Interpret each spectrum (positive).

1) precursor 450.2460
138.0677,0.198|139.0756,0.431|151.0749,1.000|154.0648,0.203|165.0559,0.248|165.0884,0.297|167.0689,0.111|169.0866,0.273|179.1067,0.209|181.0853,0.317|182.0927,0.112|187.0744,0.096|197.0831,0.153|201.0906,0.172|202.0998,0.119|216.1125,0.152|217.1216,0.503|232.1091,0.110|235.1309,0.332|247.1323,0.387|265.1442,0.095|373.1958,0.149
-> Tentative composition C24H36NO7+. Confidence 0.78. Observed at 3.8 min.
Peak formulas, by exact mass: 139.0756 = C8H11O2+; 151.0749 = C9H11O2+; 154.0648 = C11H8N+; 165.0559 = C9H9O3+; 167.0689 = C9H11O3+; 169.0866 = C9H13O3+; 179.1067 = C11H15O2+; 181.0853 = C10H13O3+; 187.0744 = C12H11O2+; 201.0906 = C13H13O2+; 217.1216 = C14H17O2+; 235.1309 = C14H19O3+; 247.1323 = C15H19O3+; 265.1442 = C15H21O4+

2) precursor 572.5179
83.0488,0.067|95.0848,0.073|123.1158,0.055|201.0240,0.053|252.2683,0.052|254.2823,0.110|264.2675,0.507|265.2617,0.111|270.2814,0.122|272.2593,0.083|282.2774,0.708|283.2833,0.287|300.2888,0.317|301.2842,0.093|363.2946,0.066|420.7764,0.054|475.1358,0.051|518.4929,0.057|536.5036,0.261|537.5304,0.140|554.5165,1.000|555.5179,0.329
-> Tentative composition C34H70NO5+. Confidence 0.64. Observed at 5.9 min.
Peak formulas, by exact mass: 83.0488 = C5H7O+; 95.0848 = C7H11+; 123.1158 = C9H15+; 252.2683 = C17H34N+; 254.2823 = C17H36N+; 264.2675 = C18H34N+; 270.2814 = C17H36NO+; 272.2593 = C16H34NO2+; 282.2774 = C18H36NO+; 300.2888 = C18H38NO2+; 518.4929 = C34H64NO2+; 536.5036 = C34H66NO3+; 554.5165 = C34H68NO4+

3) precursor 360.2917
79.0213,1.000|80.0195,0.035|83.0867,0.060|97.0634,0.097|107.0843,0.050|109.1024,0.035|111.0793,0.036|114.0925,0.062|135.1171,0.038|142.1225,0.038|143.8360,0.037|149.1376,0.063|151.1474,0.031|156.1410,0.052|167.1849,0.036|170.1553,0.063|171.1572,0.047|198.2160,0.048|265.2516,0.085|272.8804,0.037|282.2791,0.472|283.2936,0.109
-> Tentative composition C23H38NO2+. This ion alone may not settle the call. Some main peaks are unassigned, so the spectrum may be mixed. Observed at 4.6 min.

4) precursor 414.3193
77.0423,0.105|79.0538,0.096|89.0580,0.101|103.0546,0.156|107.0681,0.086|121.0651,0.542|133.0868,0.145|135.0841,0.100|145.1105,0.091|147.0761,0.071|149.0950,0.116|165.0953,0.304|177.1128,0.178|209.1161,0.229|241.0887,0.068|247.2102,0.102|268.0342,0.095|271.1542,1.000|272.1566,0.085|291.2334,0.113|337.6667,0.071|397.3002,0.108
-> C23H44NO5+; most likely C23H40O5 as [M+NH4]+. No structure assigned. Confidence 0.88. Observed at 4.2 min.
Structure candidates for C23H40O5 [M+NH4]+, most likely first: 8% CCCCCCC(C)(C)c1ccc(OCCOCCOCCOCCO)cc1; 6% nonoxynol 4, CCCCCCCCCc1ccc(OCCOCCOCCOCCO)cc1; 86% something else
Peak formulas, by exact mass: 79.0538 = C6H7+; 103.0546 = C8H7+; 121.0651 = C8H9O+; 149.0950 = C10H13O+; 209.1161 = C12H17O3+; 271.1542 = C14H23O5+

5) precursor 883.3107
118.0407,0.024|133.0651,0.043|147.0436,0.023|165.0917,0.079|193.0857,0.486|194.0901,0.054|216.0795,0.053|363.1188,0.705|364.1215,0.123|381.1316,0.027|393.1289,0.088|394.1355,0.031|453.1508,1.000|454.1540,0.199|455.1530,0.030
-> Tentative composition C46H52NaO16+. This ion alone may not settle the call. Confidence 0.65. Observed at 3.6 min.
Peak formulas, by exact mass: 133.0651 = C9H9O+; 165.0917 = C10H13O2+

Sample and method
Instrument: Maxis II HD Bruker q-TOF
Run details: run type: standard
Dataset: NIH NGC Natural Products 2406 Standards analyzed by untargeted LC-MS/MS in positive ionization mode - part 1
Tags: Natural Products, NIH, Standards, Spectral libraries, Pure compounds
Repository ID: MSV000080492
